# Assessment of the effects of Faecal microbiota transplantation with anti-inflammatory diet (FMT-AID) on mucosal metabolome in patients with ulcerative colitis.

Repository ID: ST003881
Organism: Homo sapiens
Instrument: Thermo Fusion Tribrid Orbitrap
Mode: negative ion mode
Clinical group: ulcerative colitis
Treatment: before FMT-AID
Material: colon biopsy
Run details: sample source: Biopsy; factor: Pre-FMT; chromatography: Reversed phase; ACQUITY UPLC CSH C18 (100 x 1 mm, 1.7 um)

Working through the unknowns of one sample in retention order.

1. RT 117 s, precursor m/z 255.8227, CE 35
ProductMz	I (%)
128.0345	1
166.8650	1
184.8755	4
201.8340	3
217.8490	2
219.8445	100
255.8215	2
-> Likely inorganic or metal-containing ion. Estimated probability 0.80.

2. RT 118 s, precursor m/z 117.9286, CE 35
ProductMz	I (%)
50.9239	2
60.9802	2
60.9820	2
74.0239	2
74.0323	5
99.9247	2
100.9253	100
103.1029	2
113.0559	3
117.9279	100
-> Likely inorganic or metal-containing ion. This scan alone may not settle the call. Estimated probability 0.78.

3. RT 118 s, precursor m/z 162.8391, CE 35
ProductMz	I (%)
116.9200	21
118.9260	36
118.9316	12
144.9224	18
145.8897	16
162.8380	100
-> Likely inorganic or metal-containing ion. Estimated probability 0.65.

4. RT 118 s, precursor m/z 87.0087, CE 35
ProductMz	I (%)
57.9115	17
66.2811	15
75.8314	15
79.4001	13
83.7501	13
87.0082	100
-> Tentative composition C3H3O3-. Another ion of the same compound would help confirm this.

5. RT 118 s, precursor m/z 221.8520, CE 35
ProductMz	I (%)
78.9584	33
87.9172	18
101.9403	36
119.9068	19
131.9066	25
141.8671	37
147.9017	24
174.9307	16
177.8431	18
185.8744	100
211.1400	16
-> Likely inorganic or metal-containing ion. Estimated probability 0.80. The spectrum may be mixed.

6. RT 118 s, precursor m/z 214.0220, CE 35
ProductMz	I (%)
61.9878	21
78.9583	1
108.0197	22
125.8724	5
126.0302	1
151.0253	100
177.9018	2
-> Ion formula C5H4N5O5-; adduct and structure open.

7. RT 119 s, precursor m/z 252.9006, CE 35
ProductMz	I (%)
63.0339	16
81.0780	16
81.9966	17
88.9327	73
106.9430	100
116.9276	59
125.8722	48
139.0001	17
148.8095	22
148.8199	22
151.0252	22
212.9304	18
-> Likely inorganic or metal-containing ion. Estimated probability 0.80.

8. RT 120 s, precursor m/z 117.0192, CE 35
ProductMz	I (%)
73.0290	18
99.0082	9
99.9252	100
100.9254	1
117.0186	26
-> Ion formula C4H5O4-; adduct and structure open. The spectrum may be mixed.
